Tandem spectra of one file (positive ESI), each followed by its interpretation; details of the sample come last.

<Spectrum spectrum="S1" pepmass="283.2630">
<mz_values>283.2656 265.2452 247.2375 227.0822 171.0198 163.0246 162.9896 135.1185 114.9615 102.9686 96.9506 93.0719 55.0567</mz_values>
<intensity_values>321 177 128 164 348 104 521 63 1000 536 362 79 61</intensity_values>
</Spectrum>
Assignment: Best ion formula, uncertain: C18H35O2+. Possibly formed in the source. Some main peaks are unassigned, so the spectrum may be mixed. tR 3.1 min.

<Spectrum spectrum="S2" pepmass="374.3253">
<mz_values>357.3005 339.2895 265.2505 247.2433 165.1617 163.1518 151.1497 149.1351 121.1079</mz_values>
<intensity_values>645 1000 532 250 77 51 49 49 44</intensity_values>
<ann>"C21H41O4+ (loss of NH3)" "C21H39O3+ (loss of H2O + NH3)" "" "C18H31+" "" "" "" "" ""</ann>
</Spectrum>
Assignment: Probably MG 18:1, C21H40O4, as [M+NH4]+. tR 3.0 min.

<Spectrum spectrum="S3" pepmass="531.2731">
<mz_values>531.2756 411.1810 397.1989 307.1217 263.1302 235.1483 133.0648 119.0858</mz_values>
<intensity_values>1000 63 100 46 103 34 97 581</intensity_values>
<ann>"C33H39O6+ (precursor)" "C24H27O6+" "" "" "" "C18H19+" "C9H9O+" "C9H11+"</ann>
</Spectrum>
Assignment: Best ion formula, uncertain: C33H39O6+. This ion alone may not settle the call. tR 3.1 min.

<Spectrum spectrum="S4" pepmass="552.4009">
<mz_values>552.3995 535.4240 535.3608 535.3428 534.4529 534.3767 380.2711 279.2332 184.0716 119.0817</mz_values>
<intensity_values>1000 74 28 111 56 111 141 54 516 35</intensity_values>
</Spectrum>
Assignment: Ion formula C28H59NO7P+; adduct and structure open. tR 3.1 min.

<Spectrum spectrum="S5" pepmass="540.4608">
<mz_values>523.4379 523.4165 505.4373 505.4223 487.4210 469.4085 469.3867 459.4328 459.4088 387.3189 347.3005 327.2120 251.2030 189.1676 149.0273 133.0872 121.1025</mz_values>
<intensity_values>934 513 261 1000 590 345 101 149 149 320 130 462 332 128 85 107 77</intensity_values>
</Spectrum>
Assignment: Best ion formula, uncertain: C32H62NO5+. This scan alone may not settle the call. tR 3.1 min.

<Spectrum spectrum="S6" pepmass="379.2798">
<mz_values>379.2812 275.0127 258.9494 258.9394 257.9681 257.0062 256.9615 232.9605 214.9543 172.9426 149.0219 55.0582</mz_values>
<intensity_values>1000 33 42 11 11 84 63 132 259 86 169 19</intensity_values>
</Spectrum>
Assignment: Best ion formula, uncertain: C21H40NaO4+. This ion alone may not settle the call. tR 3.0 min.

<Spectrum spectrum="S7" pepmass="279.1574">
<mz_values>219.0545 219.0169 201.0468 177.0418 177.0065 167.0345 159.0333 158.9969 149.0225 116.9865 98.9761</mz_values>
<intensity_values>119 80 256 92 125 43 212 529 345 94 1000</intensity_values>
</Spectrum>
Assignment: Probably not a sample metabolite as such: calcium adduct ion, CaC10H27N2O4+. tR 3.0 min.

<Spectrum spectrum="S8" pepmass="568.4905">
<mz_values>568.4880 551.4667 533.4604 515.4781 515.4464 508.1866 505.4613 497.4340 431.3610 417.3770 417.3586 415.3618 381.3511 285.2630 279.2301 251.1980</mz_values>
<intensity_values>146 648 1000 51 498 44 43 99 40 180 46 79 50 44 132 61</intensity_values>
<ann>"C34H66NO5+ (precursor)" "C34H63O5+ (loss of NH3)" "C34H61O4+ (loss of H2O + NH3)" "" "C34H59O3+ (loss of 2 H2O + NH3)" "" "C33H61O3+ (loss of CH5NO2)" "C34H57O2+ (loss of H9NO3)" "" "" "C24H49O5+" "" "" "" "" ""</ann>
</Spectrum>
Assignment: Best ion formula, uncertain: C34H66NO5+. tR 3.0 min.

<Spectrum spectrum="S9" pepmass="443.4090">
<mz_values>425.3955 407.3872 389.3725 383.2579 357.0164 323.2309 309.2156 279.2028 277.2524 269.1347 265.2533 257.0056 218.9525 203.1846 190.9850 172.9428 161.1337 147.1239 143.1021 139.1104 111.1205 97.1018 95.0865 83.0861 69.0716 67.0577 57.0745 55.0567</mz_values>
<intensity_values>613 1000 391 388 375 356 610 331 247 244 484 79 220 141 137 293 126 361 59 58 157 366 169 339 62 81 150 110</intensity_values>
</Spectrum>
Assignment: Best ion formula, uncertain: C27H55O4+. tR 3.0 min.

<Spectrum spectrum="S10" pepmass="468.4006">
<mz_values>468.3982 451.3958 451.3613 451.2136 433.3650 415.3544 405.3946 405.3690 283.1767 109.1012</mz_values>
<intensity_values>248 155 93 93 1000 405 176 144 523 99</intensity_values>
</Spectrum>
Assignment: Neutral losses: H2O + NH3 to 433.3650. By mass alone: 109.1012 C8H13+. Formula: undetermined. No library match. tR 3.1 min.

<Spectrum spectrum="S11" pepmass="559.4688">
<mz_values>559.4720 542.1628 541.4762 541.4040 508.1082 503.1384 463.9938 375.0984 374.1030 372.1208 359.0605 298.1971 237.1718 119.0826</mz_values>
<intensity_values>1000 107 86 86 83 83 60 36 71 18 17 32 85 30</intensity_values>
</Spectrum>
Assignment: Best ion formula, uncertain: C36H63O4+. This scan alone may not settle the call. tR 3.1 min.

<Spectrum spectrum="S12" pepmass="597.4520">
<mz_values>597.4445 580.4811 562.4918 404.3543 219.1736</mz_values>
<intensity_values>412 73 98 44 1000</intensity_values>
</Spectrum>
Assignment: Best ion formula, uncertain: C36H62NaO5+. This ion alone may not settle the call. tR 3.2 min.

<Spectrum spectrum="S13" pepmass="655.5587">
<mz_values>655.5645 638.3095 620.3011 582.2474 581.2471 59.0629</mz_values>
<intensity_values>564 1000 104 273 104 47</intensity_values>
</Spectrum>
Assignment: Best ion formula, uncertain: C38H75N2O6+. This ion alone may not settle the call. Some main peaks are unassigned, so the spectrum may be mixed. tR 3.0 min.

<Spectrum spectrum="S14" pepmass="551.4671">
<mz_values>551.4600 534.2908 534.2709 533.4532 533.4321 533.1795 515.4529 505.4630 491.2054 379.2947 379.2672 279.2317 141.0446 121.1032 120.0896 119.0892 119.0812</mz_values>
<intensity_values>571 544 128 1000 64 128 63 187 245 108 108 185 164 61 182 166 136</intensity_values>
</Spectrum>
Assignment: Best ion formula, uncertain: C34H63O5+. This scan alone may not settle the call. tR 3.1 min.

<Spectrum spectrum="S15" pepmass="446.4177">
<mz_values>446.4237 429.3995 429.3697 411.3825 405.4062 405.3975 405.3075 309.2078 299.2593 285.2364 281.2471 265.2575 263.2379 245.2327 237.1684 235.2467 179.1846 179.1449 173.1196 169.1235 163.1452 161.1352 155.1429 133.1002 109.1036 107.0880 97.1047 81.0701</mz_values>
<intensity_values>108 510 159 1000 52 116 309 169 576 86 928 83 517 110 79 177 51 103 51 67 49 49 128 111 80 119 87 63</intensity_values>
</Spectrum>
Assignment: Neutral losses: H2O + NH3 to 411.3825. By mass alone: 169.1235 C10H17O2+, 81.0701 C6H9+. Formula: undetermined. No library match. tR 3.3 min.

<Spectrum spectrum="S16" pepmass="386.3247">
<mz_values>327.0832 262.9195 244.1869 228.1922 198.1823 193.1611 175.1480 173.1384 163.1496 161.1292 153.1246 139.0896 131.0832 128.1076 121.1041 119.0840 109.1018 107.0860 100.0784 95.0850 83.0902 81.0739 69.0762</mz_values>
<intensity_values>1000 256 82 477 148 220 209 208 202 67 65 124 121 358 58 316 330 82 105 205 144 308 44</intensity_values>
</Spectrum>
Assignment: By mass alone: 128.1076 C7H14NO+, 109.1018 C8H13+, 107.0860 C8H11+, 95.0850 C7H11+. Formula: undetermined. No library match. tR 3.1 min.

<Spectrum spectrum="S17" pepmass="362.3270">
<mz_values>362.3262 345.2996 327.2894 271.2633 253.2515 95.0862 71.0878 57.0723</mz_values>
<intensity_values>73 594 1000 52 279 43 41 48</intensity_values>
<ann>"C20H44NO4+ (precursor)" "C20H41O4+ (loss of NH3)" "C20H39O3+ (loss of H2O + NH3)" "C17H35O2+ (loss of C3H9NO2)" "C17H33O+" "C7H11+" "" ""</ann>
</Spectrum>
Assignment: Probably MG 17:0, C20H40O4, as [M+NH4]+. tR 3.2 min.

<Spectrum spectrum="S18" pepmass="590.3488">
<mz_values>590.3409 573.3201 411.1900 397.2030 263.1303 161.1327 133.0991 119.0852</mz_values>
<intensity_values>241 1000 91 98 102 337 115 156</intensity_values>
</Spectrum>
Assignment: By mass alone: 161.1327 C12H17+, 119.0852 C9H11+. Formula: undetermined. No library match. tR 3.2 min.

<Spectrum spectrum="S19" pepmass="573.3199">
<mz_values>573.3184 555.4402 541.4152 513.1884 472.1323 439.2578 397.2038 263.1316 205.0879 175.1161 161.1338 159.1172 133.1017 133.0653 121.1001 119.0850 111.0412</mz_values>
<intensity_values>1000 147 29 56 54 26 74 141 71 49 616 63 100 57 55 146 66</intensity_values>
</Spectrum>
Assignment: By mass alone: 161.1338 C12H17+, 159.1172 C12H15+, 133.1017 C10H13+, 119.0850 C9H11+. Formula: undetermined. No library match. tR 3.1 min.

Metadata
Source: Homo sapiens
Material: plasma
Clinical group: control
Study: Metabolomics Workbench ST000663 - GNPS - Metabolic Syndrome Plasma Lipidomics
